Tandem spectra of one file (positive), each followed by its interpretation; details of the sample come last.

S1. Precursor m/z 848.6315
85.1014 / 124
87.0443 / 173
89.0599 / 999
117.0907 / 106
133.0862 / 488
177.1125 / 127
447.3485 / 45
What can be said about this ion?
Low-mass fragments fit 133.0862 C6H13O3+, 89.0599 C4H9O2+, 87.0443 C4H7O2+, 85.1014 C6H13+. Often a marker: 133.0862 (polyethylene glycol unit), 89.0599 (polyethylene glycol unit); isomers are possible. No formula scored well. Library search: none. Eluted at 673 s.

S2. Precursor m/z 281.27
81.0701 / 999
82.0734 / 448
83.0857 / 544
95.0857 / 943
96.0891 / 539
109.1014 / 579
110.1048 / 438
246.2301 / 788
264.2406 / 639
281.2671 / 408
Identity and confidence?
Low-mass fragments fit 81.0701 C6H9+. No formula scored well. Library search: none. Eluted at 674 s.

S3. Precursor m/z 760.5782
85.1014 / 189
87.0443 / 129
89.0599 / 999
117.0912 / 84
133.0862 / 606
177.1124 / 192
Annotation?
Low-mass fragments fit 133.0862 C6H13O3+, 117.0912 C6H13O2+, 89.0599 C4H9O2+, 87.0443 C4H7O2+, 85.1014 C6H13+. Often a marker: 133.0862 (polyethylene glycol unit), 89.0599 (polyethylene glycol unit); isomers are possible. No formula scored well. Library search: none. Eluted at 675 s.

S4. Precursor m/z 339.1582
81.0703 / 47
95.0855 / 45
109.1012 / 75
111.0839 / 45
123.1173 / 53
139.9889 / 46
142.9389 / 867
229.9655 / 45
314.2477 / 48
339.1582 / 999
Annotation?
Low-mass fragments fit 123.1173 C9H15+, 109.1012 C8H13+, 95.0855 C7H11+, 81.0703 C6H9+. No formula scored well. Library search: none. Eluted at 678 s.

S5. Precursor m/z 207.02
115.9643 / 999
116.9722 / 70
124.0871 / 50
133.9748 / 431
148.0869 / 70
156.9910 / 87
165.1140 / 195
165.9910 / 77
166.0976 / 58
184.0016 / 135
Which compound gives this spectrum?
No formula scored well. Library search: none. Eluted at 683 s.

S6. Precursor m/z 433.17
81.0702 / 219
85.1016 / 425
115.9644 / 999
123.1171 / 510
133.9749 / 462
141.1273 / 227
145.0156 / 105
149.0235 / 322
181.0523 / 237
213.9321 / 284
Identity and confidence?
Low-mass fragments fit 123.1171 C9H15+, 85.1016 C6H13+, 81.0702 C6H9+. No formula scored well. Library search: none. Eluted at 685 s.

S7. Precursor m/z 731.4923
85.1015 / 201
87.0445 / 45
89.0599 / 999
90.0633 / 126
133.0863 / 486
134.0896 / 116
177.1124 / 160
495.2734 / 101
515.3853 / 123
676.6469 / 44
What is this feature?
Low-mass fragments fit 133.0863 C6H13O3+, 89.0599 C4H9O2+, 85.1015 C6H13+. Often a marker: 133.0863 (polyethylene glycol unit), 89.0599 (polyethylene glycol unit); isomers are possible. No formula scored well. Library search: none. Eluted at 690 s.

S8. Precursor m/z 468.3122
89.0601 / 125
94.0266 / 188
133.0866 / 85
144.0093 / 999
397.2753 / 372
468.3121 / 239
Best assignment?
Low-mass fragments fit 133.0866 C6H13O3+, 89.0601 C4H9O2+. No formula scored well. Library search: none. Eluted at 700 s.

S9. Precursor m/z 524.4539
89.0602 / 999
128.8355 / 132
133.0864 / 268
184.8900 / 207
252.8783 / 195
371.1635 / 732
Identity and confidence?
Low-mass fragments fit 133.0864 C6H13O3+, 89.0602 C4H9O2+. Often a marker: 133.0864 (polyethylene glycol unit), 89.0602 (polyethylene glycol unit); isomers are possible. No formula scored well. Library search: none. Eluted at 714 s.

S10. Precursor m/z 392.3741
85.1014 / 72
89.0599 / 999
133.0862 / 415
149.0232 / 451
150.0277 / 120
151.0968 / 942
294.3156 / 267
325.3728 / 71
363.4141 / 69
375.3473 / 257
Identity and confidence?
Low-mass fragments fit 133.0862 C6H13O3+, 89.0599 C4H9O2+, 85.1014 C6H13+. Often a marker: 133.0862 (polyethylene glycol unit), 89.0599 (polyethylene glycol unit); isomers are possible. No formula scored well. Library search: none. Eluted at 715 s.

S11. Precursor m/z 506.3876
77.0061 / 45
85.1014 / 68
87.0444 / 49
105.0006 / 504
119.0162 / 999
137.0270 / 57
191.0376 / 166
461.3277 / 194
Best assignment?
Low-mass fragments fit 85.1014 C6H13+. No formula scored well. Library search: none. Eluted at 724 s.

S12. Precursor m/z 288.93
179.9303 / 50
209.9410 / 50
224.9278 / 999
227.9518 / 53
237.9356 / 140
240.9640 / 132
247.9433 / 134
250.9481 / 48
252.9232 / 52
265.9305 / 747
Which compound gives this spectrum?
Likely inorganic or metal-containing ion. Eluted at 787 s.

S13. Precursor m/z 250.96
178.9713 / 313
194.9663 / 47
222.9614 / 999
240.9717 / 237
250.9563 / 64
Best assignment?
Likely inorganic or metal-containing ion. Eluted at 789 s.

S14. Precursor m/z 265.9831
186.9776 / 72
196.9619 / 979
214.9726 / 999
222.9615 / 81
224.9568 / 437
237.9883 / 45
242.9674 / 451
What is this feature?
Likely inorganic or metal-containing ion. Eluted at 791 s.

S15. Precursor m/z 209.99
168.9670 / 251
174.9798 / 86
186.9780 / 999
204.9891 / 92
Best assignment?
Likely inorganic or metal-containing ion. Eluted at 793 s.

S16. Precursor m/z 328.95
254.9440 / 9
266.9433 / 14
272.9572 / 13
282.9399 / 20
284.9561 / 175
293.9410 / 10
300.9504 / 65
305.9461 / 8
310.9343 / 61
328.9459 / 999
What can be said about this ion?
Likely inorganic or metal-containing ion. Eluted at 805 s.

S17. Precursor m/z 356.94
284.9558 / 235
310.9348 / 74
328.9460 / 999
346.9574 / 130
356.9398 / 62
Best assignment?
Likely inorganic or metal-containing ion. Eluted at 809 s.

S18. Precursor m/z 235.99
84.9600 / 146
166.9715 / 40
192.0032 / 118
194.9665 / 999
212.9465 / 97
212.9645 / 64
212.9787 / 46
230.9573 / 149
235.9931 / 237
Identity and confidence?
Likely inorganic or metal-containing ion. Eluted at 816 s.

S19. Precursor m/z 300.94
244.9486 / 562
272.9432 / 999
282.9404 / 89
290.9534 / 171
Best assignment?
Likely inorganic or metal-containing ion. Eluted at 849 s.

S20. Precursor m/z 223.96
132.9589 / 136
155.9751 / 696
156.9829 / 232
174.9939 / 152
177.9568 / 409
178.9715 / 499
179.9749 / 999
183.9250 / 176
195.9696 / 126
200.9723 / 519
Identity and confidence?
Likely inorganic or metal-containing ion. Eluted at 865 s.

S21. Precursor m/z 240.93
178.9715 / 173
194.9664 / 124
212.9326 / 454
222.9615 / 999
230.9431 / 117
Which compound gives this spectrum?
Likely inorganic or metal-containing ion. Eluted at 866 s.

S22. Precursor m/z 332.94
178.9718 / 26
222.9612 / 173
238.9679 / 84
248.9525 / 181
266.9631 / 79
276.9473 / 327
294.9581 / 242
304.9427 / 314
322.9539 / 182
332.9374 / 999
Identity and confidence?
Likely inorganic or metal-containing ion. Eluted at 873 s.

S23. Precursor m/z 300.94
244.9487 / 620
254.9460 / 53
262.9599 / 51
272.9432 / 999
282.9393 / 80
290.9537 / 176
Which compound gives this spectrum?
Likely inorganic or metal-containing ion. Eluted at 877 s.

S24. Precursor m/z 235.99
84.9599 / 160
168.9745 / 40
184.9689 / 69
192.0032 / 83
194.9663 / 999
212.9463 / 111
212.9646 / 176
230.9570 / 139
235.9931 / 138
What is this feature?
Likely inorganic or metal-containing ion. Eluted at 893 s.

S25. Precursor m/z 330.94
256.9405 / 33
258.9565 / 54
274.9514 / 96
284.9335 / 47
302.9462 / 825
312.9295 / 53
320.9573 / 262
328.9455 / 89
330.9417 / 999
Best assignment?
Likely inorganic or metal-containing ion. Eluted at 895 s.

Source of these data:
Species named by the depositors: Pseudonitzschia
Mass spectrometer: Q-Exactive
Preparation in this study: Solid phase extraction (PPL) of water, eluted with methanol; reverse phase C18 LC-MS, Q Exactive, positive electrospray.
Setting: coastal seawater site
Material: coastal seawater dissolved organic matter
Extract: unfiltered
Dataset: Pseudonitzschia Metabolomes
Accession: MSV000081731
